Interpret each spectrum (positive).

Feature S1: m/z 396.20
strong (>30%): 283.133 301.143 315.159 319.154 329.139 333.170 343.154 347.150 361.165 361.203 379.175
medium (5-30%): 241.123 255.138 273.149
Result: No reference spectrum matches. No formula scored well. RT = 422 s

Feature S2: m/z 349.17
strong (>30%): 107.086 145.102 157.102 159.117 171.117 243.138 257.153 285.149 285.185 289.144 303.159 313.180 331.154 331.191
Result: Reads as calcium adduct ion (CaC15H32NO3Cl+). (p = 0.51). RT = 423 s

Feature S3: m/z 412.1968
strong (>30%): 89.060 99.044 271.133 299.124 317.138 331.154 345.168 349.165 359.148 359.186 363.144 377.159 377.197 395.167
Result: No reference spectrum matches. No formula scored well. Low-mass fragments fit 99.044 C5H7O2+, 89.060 C4H9O2+. RT = 425 s

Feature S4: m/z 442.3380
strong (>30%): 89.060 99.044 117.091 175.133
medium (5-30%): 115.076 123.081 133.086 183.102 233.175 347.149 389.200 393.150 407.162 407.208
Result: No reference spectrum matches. No formula scored well. Low-mass fragments fit 133.086 C6H13O3+, 123.081 C8H11O+, 117.091 C6H13O2+, 115.076 C6H11O2+, 99.044 C5H7O2+, 89.060 C4H9O2+. RT = 426 s

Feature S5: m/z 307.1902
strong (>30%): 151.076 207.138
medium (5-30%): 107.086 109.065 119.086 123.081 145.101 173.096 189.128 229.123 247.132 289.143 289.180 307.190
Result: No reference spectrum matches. No formula scored well. Low-mass fragments fit 151.076 C9H11O2+, 145.101 C11H13+, 123.081 C8H11O+, 119.086 C9H11+, 109.065 C7H9O+, 107.086 C8H11+. RT = 428 s

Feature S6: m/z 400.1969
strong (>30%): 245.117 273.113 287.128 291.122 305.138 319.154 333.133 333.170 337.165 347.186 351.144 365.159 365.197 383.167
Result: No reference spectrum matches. No formula scored well. RT = 429 s

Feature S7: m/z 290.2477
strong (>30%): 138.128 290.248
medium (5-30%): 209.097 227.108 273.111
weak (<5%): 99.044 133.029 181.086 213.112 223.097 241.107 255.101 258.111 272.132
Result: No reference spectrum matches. No formula scored well. Low-mass fragments fit 138.128 C9H16N+. RT = 432 s

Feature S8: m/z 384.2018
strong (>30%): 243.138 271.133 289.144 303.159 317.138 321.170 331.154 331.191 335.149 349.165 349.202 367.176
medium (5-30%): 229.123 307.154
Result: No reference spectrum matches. No formula scored well. RT = 432 s

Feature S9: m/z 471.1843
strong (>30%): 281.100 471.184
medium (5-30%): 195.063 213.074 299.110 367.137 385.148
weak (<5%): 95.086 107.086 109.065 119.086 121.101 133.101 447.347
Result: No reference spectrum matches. No formula scored well. Low-mass fragments fit 119.086 C9H11+. RT = 433 s

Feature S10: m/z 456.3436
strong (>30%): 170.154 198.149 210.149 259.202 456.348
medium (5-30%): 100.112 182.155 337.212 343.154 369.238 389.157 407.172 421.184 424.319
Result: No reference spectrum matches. No formula scored well. Low-mass fragments fit 170.154 C10H20NO+, 100.112 C6H14N+. RT = 435 s

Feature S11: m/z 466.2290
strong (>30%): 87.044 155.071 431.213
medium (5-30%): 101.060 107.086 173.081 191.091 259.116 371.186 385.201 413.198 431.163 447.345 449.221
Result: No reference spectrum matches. No formula scored well. Low-mass fragments fit 173.081 C8H13O4+, 155.071 C8H11O3+, 107.086 C8H11+, 101.060 C5H9O2+, 87.044 C4H7O2+. RT = 435 s

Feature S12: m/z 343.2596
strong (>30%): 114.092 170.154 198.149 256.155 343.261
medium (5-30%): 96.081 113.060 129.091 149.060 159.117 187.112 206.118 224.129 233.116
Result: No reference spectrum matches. No formula scored well. Low-mass fragments fit 170.154 C10H20NO+, 129.091 C7H13O2+, 114.092 C6H12NO+, 113.060 C6H9O2+, 96.081 C6H10N+. RT = 436 s

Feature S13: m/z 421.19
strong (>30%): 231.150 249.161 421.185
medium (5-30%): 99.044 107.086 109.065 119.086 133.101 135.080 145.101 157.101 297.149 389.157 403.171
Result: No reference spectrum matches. No formula scored well. Low-mass fragments fit 145.101 C11H13+, 135.080 C9H11O+, 133.101 C10H13+, 119.086 C9H11+, 109.065 C7H9O+, 107.086 C8H11+, 99.044 C5H7O2+. RT = 437 s

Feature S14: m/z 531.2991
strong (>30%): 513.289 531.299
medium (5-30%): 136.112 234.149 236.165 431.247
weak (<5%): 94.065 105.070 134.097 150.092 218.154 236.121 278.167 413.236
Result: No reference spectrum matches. No formula scored well. Low-mass fragments fit 150.092 C9H12NO+, 136.112 C9H14N+, 134.097 C9H12N+, 105.070 C8H9+, 94.065 C6H8N+. RT = 438 s

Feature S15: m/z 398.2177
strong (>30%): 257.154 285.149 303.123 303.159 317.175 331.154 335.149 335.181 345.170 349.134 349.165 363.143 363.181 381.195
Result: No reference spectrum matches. No formula scored well. RT = 439 s

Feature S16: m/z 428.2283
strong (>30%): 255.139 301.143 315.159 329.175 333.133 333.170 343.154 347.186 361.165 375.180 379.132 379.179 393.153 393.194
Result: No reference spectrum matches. No formula scored well. RT = 439 s

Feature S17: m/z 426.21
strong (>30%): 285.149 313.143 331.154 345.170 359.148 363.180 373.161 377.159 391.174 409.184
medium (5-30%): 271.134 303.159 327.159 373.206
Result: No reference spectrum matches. No formula scored well. RT = 439 s

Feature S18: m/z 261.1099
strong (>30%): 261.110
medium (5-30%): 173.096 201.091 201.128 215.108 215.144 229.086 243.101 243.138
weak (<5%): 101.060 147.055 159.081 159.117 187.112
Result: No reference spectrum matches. No formula scored well. Low-mass fragments fit 159.117 C12H15+, 101.060 C5H9O2+. RT = 440 s

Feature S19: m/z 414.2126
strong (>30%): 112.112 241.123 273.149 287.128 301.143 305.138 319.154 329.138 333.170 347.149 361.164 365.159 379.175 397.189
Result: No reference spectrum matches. No formula scored well. Low-mass fragments fit 112.112 C7H14N+. RT = 440 s

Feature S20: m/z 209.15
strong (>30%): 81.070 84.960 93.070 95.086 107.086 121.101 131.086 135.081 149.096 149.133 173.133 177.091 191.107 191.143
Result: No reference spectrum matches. No formula scored well. RT = 441 s

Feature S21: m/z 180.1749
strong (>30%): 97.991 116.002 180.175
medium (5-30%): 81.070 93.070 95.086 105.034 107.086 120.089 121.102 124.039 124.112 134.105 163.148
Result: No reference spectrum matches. No formula scored well. Low-mass fragments fit 163.148 C12H19+, 124.112 C8H14N+, 121.102 C9H13+, 107.086 C8H11+, 95.086 C7H11+, 93.070 C7H9+, 81.070 C6H9+. RT = 443 s

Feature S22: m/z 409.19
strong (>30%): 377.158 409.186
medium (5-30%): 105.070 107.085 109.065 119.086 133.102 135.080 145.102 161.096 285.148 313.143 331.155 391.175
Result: Reads as calcium adduct ion (CaC17H36NO5Cl+). This scan alone may not settle the call. (p = 0.79). RT = 443 s

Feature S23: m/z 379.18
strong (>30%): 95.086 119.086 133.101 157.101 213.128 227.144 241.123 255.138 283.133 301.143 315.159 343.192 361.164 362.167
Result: Reads as calcium adduct ion (CaC16H34NO4Cl+). (p = 0.55). RT = 444 s

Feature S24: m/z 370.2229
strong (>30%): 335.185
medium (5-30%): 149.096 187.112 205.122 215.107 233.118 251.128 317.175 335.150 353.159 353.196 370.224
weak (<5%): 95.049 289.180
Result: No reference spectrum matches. No formula scored well. Low-mass fragments fit 149.096 C10H13O+. RT = 445 s

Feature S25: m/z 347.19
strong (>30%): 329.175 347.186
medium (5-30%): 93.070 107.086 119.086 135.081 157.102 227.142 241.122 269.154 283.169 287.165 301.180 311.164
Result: Reads as calcium adduct ion (CaC16H34NO2Cl+). (p = 0.62). RT = 446 s

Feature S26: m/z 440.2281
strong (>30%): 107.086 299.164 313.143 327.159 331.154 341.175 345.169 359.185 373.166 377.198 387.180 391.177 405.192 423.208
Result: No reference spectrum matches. No formula scored well. Low-mass fragments fit 107.086 C8H11+. RT = 446 s

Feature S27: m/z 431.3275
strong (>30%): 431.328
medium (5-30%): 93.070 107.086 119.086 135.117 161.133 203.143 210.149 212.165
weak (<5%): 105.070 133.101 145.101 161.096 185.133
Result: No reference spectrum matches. No formula scored well. Low-mass fragments fit 161.133 C12H17+, 145.101 C11H13+, 135.117 C10H15+, 133.101 C10H13+, 119.086 C9H11+, 107.086 C8H11+, 105.070 C8H9+, 93.070 C7H9+. RT = 447 s

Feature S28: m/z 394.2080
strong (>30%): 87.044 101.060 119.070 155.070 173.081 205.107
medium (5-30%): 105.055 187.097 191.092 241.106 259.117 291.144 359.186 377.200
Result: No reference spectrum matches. No formula scored well. Low-mass fragments fit 173.081 C8H13O4+, 155.070 C8H11O3+, 119.070 C5H11O3+, 105.055 C4H9O3+, 101.060 C5H9O2+, 87.044 C4H7O2+. RT = 449 s

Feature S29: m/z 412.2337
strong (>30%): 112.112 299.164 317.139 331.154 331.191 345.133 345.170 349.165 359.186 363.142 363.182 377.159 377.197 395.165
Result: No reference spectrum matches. No formula scored well. Low-mass fragments fit 112.112 C7H14N+. RT = 452 s

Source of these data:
Source given for the study: environmental samples
Mass spectrometer: Q Exactive
Study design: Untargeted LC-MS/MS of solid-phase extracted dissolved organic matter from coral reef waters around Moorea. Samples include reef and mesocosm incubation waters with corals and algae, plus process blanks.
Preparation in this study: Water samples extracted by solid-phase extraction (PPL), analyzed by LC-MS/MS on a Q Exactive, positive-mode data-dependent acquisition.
Extract: solid-phase extraction (PPL)
Material: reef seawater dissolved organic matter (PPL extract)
Setting: coral reef, Moorea
Dataset: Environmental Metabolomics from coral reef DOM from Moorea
